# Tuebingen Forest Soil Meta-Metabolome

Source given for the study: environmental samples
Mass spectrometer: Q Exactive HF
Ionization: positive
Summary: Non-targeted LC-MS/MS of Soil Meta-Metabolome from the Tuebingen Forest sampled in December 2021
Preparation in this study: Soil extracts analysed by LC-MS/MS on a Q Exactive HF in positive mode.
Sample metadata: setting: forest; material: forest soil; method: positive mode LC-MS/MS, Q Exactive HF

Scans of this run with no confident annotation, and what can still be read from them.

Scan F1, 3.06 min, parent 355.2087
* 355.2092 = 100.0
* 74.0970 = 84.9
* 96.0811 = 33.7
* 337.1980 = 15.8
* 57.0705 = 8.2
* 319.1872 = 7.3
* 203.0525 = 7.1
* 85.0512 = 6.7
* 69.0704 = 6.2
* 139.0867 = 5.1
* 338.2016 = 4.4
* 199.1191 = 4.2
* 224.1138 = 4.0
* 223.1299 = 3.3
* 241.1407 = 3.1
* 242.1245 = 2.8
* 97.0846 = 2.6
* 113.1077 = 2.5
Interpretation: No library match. Candidate ion formulas, none certain: C15H27N6O4+ 0.89. The first would be C15H26N6O4 as [M+H]+. If C15H27N6O4+: peaks explained: 337.1980 C15H25N6O3+, 319.1872 C15H23N6O2+, 224.1138 C9H14N5O2+, 199.1191 C8H15N4O2+, 139.0867 C7H11N2O+, 96.0811 C6H10N+, 74.0970 C4H12N+, 69.0704 C5H9+, 57.0705 C4H9+. Neutral losses: H2O to 337.1980.

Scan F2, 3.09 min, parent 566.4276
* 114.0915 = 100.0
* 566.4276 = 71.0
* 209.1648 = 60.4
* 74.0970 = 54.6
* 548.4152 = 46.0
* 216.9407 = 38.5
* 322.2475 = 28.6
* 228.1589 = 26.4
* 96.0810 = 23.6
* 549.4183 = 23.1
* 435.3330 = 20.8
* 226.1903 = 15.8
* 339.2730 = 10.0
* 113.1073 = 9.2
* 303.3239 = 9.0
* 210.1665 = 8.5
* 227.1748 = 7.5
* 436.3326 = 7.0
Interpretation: [M+H]+ of C30H55N5O5; best candidate, uncertain: O=C1CCCCCNC(=O)CCCCCNC(=O)CCCCCNC(=O)CCCCCNC(=O)CCCCCN1. Estimated probability 0.54.
Structure candidates for C30H55N5O5 [M+H]+, most likely first: O=C1CCCCCNC(=O)CCCCCNC(=O)CCCCCNC(=O)CCCCCNC(=O)CCCCCN1: 0.54; other: 0.46
Peak assignments: 566.4276: C30H56N5O5+ precursor; 436.3326: C28H42N3O+; 435.3330: C24H43N4O3+; 228.1589: C12H22NO3+; 227.1748: C12H23N2O2+; 209.1648: C12H21N2O+; 114.0915: C6H12NO+; 113.1073: C6H13N2+; 96.0810: C6H10N+; 74.0970: C4H12N+

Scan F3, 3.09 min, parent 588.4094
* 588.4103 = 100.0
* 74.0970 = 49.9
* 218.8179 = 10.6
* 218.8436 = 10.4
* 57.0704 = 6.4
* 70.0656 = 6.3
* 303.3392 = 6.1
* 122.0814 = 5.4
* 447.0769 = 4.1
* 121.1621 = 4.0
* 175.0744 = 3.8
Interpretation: [M+Na]+ of C30H55N5O5; best candidate, uncertain: O=C1CCCCCNC(=O)CCCCCNC(=O)CCCCCNC(=O)CCCCCNC(=O)CCCCCN1. This ion alone may not settle the call. Estimated probability 0.53.
Peak assignments: 588.4103: C30H55N5NaO5+ precursor; 122.0814: C4H12NO3+; 74.0970: C4H12N+; 70.0656: C4H8N+; 57.0704: C4H9+

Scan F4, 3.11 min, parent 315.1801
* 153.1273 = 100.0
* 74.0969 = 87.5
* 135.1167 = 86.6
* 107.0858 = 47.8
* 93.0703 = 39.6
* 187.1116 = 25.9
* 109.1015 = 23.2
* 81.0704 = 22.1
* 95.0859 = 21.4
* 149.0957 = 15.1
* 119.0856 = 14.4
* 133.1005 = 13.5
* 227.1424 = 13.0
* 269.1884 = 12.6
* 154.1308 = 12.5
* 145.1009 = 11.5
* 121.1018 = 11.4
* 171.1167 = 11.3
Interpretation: Best ion formula, uncertain: C16H27O6+. Estimated probability 0.62.
Structure candidates, most likely first: 2,7-Dimethyl-2,4-octadiene-1,8-diol 8-O-b-glucopyranoside, CC(=CC=CCC(C)COC1OC(CO)C(O)C(O)C1O)CO as [M+H-H2O]+: 0.08; Perilloside A, C=C(C)C1CC=C(COC2OC(CO)C(O)C(O)C2O)CC1 as [M+H]+: 0.06; C=CC(C)(O)CCC=C(C)COC1OC(CO)C(O)C(O)C1O as [M+H-H2O]+: 0.05; other: 0.81
Peak assignments: 187.1116: C13H15O+; 171.1167: C13H15+; 153.1273: C10H17O+; 149.0957: C10H13O+; 119.0856: C9H11+; 109.1015: C8H13+; 107.0858: C8H11+; 95.0859: C7H11+; 93.0703: C7H9+; 81.0704: C6H9+

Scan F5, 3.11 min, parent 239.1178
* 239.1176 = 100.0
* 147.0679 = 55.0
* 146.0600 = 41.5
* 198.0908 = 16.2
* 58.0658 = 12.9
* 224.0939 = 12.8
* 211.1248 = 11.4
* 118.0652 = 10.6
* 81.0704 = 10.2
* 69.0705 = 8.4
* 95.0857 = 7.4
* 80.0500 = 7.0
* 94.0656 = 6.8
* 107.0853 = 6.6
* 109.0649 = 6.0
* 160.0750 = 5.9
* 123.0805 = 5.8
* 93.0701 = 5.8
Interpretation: Best ion formula, uncertain: C15H15N2O+. Estimated probability 0.63.
Peak assignments: 239.1176: C15H15N2O+ precursor; 224.0939: C14H12N2O+•; 198.0908: C13H12NO+ loss of C2H3N; 160.0750: C10H10NO+ loss of C5H5N; 147.0679: C9H9NO+•; 146.0600: C9H8NO+ loss of C6H7N; 123.0805: C8H11O+; 118.0652: C8H8N+; 109.0649: C7H9O+; 107.0853: C8H11+; 95.0857: C7H11+; 94.0656: C6H8N+; 93.0701: C7H9+; 81.0704: C6H9+; 80.0500: C5H6N+; 69.0705: C5H9+; 58.0658: C3H8N+

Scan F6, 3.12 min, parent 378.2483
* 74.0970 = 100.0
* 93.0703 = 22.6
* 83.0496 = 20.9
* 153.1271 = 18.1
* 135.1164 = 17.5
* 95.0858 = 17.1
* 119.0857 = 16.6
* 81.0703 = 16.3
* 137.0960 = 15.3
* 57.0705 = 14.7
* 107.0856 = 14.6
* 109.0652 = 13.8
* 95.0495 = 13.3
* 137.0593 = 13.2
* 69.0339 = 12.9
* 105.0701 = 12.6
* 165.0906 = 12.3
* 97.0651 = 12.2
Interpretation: Best ion formula, uncertain: C18H36NO7+. Estimated probability 0.65.
Peak assignments: 165.0906: C10H13O2+; 153.1271: C10H17O+; 137.0960: C9H13O+; 137.0593: C8H9O2+; 119.0857: C9H11+; 109.0652: C7H9O+; 107.0856: C8H11+; 105.0701: C8H9+; 97.0651: C6H9O+; 95.0858: C7H11+; 95.0495: C6H7O+; 93.0703: C7H9+; 83.0496: C5H7O+; 81.0703: C6H9+; 74.0970: C4H12N+; 69.0339: C4H5O+; 57.0705: C4H9+

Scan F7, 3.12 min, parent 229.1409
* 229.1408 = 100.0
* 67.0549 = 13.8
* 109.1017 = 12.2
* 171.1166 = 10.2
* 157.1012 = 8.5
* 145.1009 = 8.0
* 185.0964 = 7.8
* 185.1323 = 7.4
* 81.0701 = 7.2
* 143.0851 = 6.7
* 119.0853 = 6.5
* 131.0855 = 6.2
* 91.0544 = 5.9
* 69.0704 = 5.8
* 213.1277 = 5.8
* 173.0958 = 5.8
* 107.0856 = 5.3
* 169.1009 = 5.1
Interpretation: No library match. No formula scored well.

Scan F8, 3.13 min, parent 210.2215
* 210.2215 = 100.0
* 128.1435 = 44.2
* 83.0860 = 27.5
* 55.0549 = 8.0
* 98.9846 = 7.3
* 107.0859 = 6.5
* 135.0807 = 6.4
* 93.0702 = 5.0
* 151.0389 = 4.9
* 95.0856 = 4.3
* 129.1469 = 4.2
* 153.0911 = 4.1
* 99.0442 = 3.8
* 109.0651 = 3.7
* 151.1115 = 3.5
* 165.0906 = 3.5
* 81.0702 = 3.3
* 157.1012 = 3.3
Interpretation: Likely formula C14H27N ([M+H]+, ion C14H28N+). Estimated probability 0.87.
Structure candidates for C14H27N [M+H]+, most likely first: N-cyclohexyl-N-ethylcyclohexanamine, CCN(C1CCCCC1)C1CCCCC1: 0.29; other: 0.71
Peak assignments: 210.2215: C14H28N+ precursor; 128.1435: C8H18N+ loss of C6H10; 107.0859: C8H11+; 95.0856: C7H11+; 93.0702: C7H9+; 83.0860: C6H11+; 81.0702: C6H9+; 55.0549: C4H7+
